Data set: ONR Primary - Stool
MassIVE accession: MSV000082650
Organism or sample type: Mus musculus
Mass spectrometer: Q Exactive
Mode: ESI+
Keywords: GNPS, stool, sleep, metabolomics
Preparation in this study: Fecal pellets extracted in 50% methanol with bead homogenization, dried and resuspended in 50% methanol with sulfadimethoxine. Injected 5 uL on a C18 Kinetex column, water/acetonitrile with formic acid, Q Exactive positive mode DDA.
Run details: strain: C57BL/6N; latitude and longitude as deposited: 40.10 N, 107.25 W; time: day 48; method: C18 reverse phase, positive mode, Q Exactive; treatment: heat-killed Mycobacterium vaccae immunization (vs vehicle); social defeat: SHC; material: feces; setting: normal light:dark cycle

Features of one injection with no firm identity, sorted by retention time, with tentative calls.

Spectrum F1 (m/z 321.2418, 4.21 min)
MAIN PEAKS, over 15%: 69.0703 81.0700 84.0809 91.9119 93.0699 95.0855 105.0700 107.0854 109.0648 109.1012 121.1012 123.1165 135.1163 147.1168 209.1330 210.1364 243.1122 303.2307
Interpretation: Precursor loses H2O to 303.2307. Low-mass fragments fit 123.1165 C9H15+, 95.0855 C7H11+, 81.0700 C6H9+. No confident formula. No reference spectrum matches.

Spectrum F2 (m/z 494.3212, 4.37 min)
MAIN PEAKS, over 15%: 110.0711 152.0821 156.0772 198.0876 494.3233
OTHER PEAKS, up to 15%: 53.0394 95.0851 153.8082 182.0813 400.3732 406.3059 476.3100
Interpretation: Precursor loses H2O to 476.3100. Assigned ions: 152.0821 C7H10N3O+, 110.0711 C5H8N3+. Likely formula C26H43N3O6 ([M+H]+, ion C26H44N3O6+). Likely class: Carboxylic acids and derivatives. Confidence 0.89.
Ranked candidates for C26H43N3O6 [M+H]+: CC(=O)N(C(=O)CCCCCCCCCCCCCCCCC(=O)O)C(Cc1cnc[nH]1)C(=O)O (in silico): 17% | not listed: 83%

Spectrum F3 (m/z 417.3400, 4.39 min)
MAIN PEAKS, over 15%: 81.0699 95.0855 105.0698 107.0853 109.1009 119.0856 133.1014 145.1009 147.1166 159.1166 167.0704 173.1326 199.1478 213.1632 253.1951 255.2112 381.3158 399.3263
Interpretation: Low-mass fragments fit 159.1166 C12H15+, 145.1009 C11H13+, 81.0699 C6H9+. No confident formula. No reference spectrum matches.
